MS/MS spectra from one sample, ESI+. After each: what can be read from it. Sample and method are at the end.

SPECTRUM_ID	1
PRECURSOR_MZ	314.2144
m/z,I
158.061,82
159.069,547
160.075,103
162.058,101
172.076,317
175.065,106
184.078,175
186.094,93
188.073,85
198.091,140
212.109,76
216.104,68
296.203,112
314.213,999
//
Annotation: Ion C20H28NO2+, likely [M+H]+ of C20H27NO2; structure open. Estimated probability 0.76. tR 4.6 min.

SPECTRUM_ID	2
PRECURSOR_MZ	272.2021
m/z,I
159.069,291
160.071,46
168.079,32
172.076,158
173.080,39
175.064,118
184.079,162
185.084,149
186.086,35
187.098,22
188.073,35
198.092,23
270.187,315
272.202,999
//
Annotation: Tentative composition C18H26NO+. A better scan would help confirm this. tR 4.6 min.

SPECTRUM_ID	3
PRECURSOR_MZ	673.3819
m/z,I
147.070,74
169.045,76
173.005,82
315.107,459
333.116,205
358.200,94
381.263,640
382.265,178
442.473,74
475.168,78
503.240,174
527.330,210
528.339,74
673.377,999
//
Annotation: Ion C32H58NaO13+, likely [M+Na]+ of C32H58O13; structure open. A better scan would help confirm this. Estimated probability 0.76. tR 4.6 min.
Structure candidates for C32H58O13 [M+Na]+, most likely first: 0.47 Rha-Rha-C10-C10, CCCCCCCC(CC(=O)O)OC(=O)CC(CCCCCCC)OC1OC(C)C(O)C(O)C1OC1OC(C)C(O)C(O)C1O; 0.04 CCCCCCCC(CC(=O)O)OC(=O)CC(CCCCCCC)OC1OC(C)C(O)C(OC2OC(C)C(O)C(O)C2O)C1O; 0.04 CCCCCCCC(CC(=O)O)OC(=O)CC(CCCCCCC)OC1(OC2OC(C)C(O)C(O)C2O)COC(C)C(O)C1O; 0.03 CCCCCC(C)C(CC(=O)O)OC(=O)CC(OC1OC(C)C(O)C(O)C1OC1OC(C)C(O)C(O)C1O)C(C)CCCCC; 0.42 other

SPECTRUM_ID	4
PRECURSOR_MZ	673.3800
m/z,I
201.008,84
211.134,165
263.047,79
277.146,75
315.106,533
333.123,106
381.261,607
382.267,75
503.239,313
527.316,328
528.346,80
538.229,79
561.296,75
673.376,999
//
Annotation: Tentative composition C32H58NaO13+. Estimated probability 0.58. tR 4.7 min.
Structure candidates for C32H58O13 [M+Na]+, most likely first: 0.38 Rha-Rha-C10-C10, CCCCCCCC(CC(=O)O)OC(=O)CC(CCCCCCC)OC1OC(C)C(O)C(O)C1OC1OC(C)C(O)C(O)C1O; 0.06 CCCCCCCC(CC(=O)O)OC(=O)CC(CCCCCCC)OC1(OC2OC(C)C(O)C(O)C2O)COC(C)C(O)C1O; 0.56 other

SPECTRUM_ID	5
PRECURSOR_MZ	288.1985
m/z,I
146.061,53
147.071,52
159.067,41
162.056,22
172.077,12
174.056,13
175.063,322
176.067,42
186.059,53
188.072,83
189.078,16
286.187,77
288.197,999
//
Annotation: Probably not a sample metabolite as such: magnesium adduct ion, MgC14H29N2ONa+. Estimated probability 0.58. tR 4.7 min.

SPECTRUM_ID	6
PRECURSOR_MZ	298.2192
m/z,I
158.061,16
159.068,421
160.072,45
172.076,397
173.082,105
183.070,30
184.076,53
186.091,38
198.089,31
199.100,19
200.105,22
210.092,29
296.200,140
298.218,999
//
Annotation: Tentatively CCCCCCCCC=CCc1cc(=O)c2ccccc2[nH]1 or a related isomer (C20H27NO, [M+H]+). Estimated probability 0.52. tR 4.7 min.
Structure candidates for C20H27NO [M+H]+, most likely first: 0.52 CCCCCCCCC=CCc1cc(=O)c2ccccc2[nH]1; 0.06 2-[(E)-dec-1-enyl]-1-methylquinolin-4-one, CCCCCCCCC=Cc1cc(=O)c2ccccc2n1C; 0.04 2-octyl-1-prop-1-enylquinolin-4-one, CC=Cn1c(CCCCCCCC)cc(=O)c2ccccc21; 0.38 other

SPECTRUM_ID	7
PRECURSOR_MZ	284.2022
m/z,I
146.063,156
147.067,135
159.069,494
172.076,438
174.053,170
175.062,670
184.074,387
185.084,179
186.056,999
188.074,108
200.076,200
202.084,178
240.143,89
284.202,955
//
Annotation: Probably not a sample metabolite as such: calcium adduct ion, CaC13H30N3O+. Estimated probability 0.91. tR 4.7 min.

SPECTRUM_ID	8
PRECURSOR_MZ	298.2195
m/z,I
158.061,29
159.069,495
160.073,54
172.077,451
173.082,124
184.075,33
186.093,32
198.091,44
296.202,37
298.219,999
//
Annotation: Tentatively CCCCCCCCC=CCc1cc(=O)c2ccccc2[nH]1 or a related isomer (C20H27NO, [M+H]+). Estimated probability 0.53. tR 4.8 min.
Structure candidates for C20H27NO [M+H]+, most likely first: 0.53 CCCCCCCCC=CCc1cc(=O)c2ccccc2[nH]1; 0.06 2-[(E)-dec-1-enyl]-1-methylquinolin-4-one, CCCCCCCCC=Cc1cc(=O)c2ccccc2n1C; 0.04 2-octyl-1-prop-1-enylquinolin-4-one, CC=Cn1c(CCCCCCCC)cc(=O)c2ccccc21; 0.37 other

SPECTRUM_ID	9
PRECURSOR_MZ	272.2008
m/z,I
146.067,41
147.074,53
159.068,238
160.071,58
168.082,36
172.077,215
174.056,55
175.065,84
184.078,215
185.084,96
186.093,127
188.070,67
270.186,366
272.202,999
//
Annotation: Tentative composition C18H26NO+. A better scan would help confirm this. tR 4.8 min.

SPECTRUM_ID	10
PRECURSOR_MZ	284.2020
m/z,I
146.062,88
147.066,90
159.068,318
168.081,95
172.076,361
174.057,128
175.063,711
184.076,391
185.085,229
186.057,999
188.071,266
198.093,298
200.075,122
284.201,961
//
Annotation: Probably not a sample metabolite as such: calcium adduct ion, CaC13H30N3O+. Estimated probability 0.91. tR 4.8 min.

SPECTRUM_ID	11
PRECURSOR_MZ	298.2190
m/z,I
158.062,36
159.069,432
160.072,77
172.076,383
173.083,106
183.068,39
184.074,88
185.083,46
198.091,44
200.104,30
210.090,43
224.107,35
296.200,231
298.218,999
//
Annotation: Tentatively CCCCCCCCC=CCc1cc(=O)c2ccccc2[nH]1 or a related isomer (C20H27NO, [M+H]+). Estimated probability 0.51. tR 4.8 min.
Structure candidates for C20H27NO [M+H]+, most likely first: 0.51 CCCCCCCCC=CCc1cc(=O)c2ccccc2[nH]1; 0.06 2-[(E)-dec-1-enyl]-1-methylquinolin-4-one, CCCCCCCCC=Cc1cc(=O)c2ccccc2n1C; 0.04 2-octyl-1-prop-1-enylquinolin-4-one, CC=Cn1c(CCCCCCCC)cc(=O)c2ccccc21; 0.39 other

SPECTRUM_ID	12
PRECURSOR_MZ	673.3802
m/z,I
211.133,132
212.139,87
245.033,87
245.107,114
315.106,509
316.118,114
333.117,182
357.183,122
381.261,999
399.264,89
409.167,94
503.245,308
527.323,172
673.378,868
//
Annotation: Tentative composition C32H58NaO13+. Estimated probability 0.58. tR 4.8 min.
Structure candidates for C32H58O13 [M+Na]+, most likely first: 0.38 Rha-Rha-C10-C10, CCCCCCCC(CC(=O)O)OC(=O)CC(CCCCCCC)OC1OC(C)C(O)C(O)C1OC1OC(C)C(O)C(O)C1O; 0.05 CCCCCCCC(CC(=O)O)OC(=O)CC(CCCCCCC)OC1OC(C)C(O)C(OC2OC(C)C(O)C(O)C2O)C1O; 0.04 CCCCCC(C)C(CC(=O)O)OC(=O)CC(OC1OC(C)C(O)C(O)C1OC1OC(C)C(O)C(O)C1O)C(C)CCCCC; 0.53 other

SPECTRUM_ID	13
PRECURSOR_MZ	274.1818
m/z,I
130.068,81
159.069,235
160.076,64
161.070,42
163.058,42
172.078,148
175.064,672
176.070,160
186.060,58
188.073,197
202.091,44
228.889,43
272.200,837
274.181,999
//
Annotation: Ion C17H24NO2+, likely [M+H]+ of C17H23NO2; structure open. tR 4.8 min.

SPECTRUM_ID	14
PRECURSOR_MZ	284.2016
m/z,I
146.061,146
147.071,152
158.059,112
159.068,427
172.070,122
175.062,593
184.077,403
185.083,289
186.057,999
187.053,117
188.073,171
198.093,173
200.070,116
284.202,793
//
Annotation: Probably not a sample metabolite as such: calcium adduct ion, CaC13H30N3O+. Estimated probability 0.91. tR 4.8 min.

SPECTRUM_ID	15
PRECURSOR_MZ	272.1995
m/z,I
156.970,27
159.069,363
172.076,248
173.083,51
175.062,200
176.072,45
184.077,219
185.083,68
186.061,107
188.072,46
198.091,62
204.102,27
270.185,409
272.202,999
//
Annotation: Ion C18H26NO+, likely [M+H]+ of C18H25NO; structure open. tR 4.9 min.

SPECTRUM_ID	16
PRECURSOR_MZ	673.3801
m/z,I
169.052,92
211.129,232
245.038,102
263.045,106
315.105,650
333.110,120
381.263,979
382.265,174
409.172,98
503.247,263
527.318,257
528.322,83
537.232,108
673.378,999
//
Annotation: Tentatively Rha-Rha-C10-C10, CCCCCCCC(CC(=O)O)OC(=O)CC(CCCCCCC)OC1OC(C)C(O)C(O)C1OC1OC(C)C(O)C(O)C1O or a related isomer (C32H58O13, [M+Na]+). Class: Fatty Acyls. Estimated probability 0.63. tR 4.9 min.
Structure candidates for C32H58O13 [M+Na]+, most likely first: 0.63 Rha-Rha-C10-C10, CCCCCCCC(CC(=O)O)OC(=O)CC(CCCCCCC)OC1OC(C)C(O)C(O)C1OC1OC(C)C(O)C(O)C1O; 0.06 CCCCCCCC(CC(=O)O)OC(=O)CC(CCCCCCC)OC1OC(C)C(O)C(OC2OC(C)C(O)C(O)C2O)C1O; 0.05 CCCCCCCC(CC(=O)O)OC(=O)CC(CCCCCCC)OC1(OC2OC(C)C(O)C(O)C2O)COC(C)C(O)C1O; 0.04 CCCCCC(C)C(CC(=O)O)OC(=O)CC(OC1OC(C)C(O)C(O)C1OC1OC(C)C(O)C(O)C1O)C(C)CCCCC; 0.22 other

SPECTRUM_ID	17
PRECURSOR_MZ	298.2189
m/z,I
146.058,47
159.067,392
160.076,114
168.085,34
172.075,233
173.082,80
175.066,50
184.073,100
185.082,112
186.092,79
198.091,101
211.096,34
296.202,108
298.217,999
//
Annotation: Tentatively CCCCCCCCC=CCc1cc(=O)c2ccccc2[nH]1 or a related isomer (C20H27NO, [M+H]+). Estimated probability 0.64. tR 4.9 min.
Structure candidates for C20H27NO [M+H]+, most likely first: 0.50 CCCCCCCCC=CCc1cc(=O)c2ccccc2[nH]1; 0.06 2-[(E)-dec-1-enyl]-1-methylquinolin-4-one, CCCCCCCCC=Cc1cc(=O)c2ccccc2n1C; 0.04 2-octyl-1-prop-1-enylquinolin-4-one, CC=Cn1c(CCCCCCCC)cc(=O)c2ccccc21; 0.40 other

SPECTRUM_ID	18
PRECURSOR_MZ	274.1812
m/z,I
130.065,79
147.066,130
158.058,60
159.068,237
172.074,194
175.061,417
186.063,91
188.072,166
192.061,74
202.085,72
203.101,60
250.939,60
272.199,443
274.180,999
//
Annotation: Ion C17H24NO2+, likely [M+H]+ of C17H23NO2; structure open. tR 4.9 min.

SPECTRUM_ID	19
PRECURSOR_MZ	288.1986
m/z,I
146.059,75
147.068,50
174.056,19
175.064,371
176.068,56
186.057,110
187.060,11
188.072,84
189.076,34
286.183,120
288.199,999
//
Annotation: Probably not a sample metabolite as such: magnesium adduct ion, MgC14H29N2ONa+. Estimated probability 0.58. tR 4.9 min.

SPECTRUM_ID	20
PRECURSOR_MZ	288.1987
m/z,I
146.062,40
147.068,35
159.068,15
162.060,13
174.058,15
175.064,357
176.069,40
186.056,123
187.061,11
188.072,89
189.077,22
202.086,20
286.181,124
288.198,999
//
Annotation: Probably not a sample metabolite as such: calcium adduct ion, CaC17H30N+. Estimated probability 0.56. tR 4.9 min.

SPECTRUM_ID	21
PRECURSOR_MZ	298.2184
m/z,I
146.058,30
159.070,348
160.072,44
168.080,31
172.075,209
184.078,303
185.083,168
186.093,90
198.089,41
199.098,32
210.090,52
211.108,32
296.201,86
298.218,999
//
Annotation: Ion C20H28NO+, likely [M+H]+ of C20H27NO; structure open. Estimated probability 0.95. tR 5.0 min.
Structure candidates for C20H27NO [M+H]+, most likely first: 0.48 2-[(E)-undec-1-enyl]-1H-quinolin-4-one, CCCCCCCCCC=Cc1cc(O)c2ccccc2n1; 0.03 2-octyl-1-prop-1-enylquinolin-4-one, CC=Cn1c(CCCCCCCC)cc(=O)c2ccccc21; 0.49 other

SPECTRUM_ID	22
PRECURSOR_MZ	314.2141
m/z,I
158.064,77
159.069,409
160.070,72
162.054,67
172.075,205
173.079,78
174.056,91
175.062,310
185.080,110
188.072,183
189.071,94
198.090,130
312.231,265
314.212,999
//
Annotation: Tentative composition C20H28NO2+. Estimated probability 0.74. tR 5.0 min.
Structure candidates for C20H27NO2 [M+H]+, most likely first: 0.07 1-hydroxy-2-[(Z)-undec-4-enyl]quinolin-4-one, CCCCCCC=CCCCc1cc(=O)c2ccccc2n1O; 0.05 1-methoxy-3-methyl-2-[(E)-non-2-enyl]quinolin-4-one, CCCCCCC=CCc1c(C)c(=O)c2ccccc2n1OC; 0.88 other

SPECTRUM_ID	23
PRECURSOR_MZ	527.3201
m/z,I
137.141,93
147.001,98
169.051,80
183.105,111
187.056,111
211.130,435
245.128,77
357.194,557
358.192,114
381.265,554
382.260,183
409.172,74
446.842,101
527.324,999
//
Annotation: Tentatively Rha-C10-C10, CCCCCCCC(CC(=O)O)OC(=O)CC(CCCCCCC)OC1OC(C)C(O)C(O)C1O or a related isomer (C26H48O9, [M+Na]+). Estimated probability 0.52. tR 5.0 min.
Structure candidates for C26H48O9 [M+Na]+, most likely first: 0.52 Rha-C10-C10, CCCCCCCC(CC(=O)O)OC(=O)CC(CCCCCCC)OC1OC(C)C(O)C(O)C1O; 0.48 other

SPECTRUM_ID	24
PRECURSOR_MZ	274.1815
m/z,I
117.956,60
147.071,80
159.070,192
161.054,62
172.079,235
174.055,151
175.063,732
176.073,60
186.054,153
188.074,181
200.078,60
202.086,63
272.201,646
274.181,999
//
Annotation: Tentative composition C17H24NO2+. A better scan would help confirm this. tR 5.0 min.

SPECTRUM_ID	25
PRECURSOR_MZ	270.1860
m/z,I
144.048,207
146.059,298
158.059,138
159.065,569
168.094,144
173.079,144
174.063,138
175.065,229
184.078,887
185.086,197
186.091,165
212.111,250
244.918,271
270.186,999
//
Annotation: Ion C18H24NO+, likely [M+H]+ of C18H23NO; structure open. tR 5.0 min.

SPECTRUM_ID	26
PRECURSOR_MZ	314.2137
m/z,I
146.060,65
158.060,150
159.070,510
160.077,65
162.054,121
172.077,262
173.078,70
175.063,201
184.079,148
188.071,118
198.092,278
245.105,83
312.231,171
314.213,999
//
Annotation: Tentative composition C20H28NO2+. Estimated probability 0.74. tR 5.0 min.
Structure candidates for C20H27NO2 [M+H]+, most likely first: 0.07 1-hydroxy-2-[(Z)-undec-4-enyl]quinolin-4-one, CCCCCCC=CCCCc1cc(=O)c2ccccc2n1O; 0.05 1-methoxy-3-methyl-2-[(E)-non-2-enyl]quinolin-4-one, CCCCCCC=CCc1c(C)c(=O)c2ccccc2n1OC; 0.88 other

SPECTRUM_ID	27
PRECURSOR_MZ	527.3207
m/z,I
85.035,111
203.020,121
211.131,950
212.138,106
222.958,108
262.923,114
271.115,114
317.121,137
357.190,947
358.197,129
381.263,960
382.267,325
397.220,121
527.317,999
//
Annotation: Tentatively Rha-C10-C10, CCCCCCCC(CC(=O)O)OC(=O)CC(CCCCCCC)OC1OC(C)C(O)C(O)C1O or a related isomer (C26H48O9, [M+Na]+). Estimated probability 0.57. tR 5.0 min.
Structure candidates for C26H48O9 [M+Na]+, most likely first: 0.57 Rha-C10-C10, CCCCCCCC(CC(=O)O)OC(=O)CC(CCCCCCC)OC1OC(C)C(O)C(O)C1O; 0.05 CC1OC(OCCCCCCCCCC(=O)OCCCCCCCCCC(=O)O)C(O)C(O)C1O; 0.03 CCCCCCCCC(OC(=O)CC(CCCCCCC)OC1OC(C)C(O)C(O)C1O)C(=O)O; 0.35 other

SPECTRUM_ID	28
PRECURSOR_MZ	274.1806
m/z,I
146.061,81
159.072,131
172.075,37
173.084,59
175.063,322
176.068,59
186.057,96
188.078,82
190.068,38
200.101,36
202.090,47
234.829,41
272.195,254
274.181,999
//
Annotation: Ion C17H24NO2+, likely [M+H]+ of C17H23NO2; structure open. tR 5.0 min.

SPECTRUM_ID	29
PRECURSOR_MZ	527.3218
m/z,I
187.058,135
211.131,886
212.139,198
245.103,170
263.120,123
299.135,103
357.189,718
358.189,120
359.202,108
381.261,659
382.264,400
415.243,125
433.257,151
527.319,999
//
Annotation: [M+Na]+ of C26H48O9; probably Rha-C10-C10, CCCCCCCC(CC(=O)O)OC(=O)CC(CCCCCCC)OC1OC(C)C(O)C(O)C1O or a near isomer. Estimated probability 0.76. tR 5.0 min.
Structure candidates for C26H48O9 [M+Na]+, most likely first: 0.76 Rha-C10-C10, CCCCCCCC(CC(=O)O)OC(=O)CC(CCCCCCC)OC1OC(C)C(O)C(O)C1O; 0.24 other

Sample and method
Organism: Pseudomonas aeruginosa
Instrument: microTOF LC
Preparation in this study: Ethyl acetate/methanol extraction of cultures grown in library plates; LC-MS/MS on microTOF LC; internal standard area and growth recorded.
Strain: PA14
Extract: ethyl acetate/methanol
Genotype: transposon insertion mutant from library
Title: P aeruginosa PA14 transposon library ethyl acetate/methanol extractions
Keywords: proteomics
Accession: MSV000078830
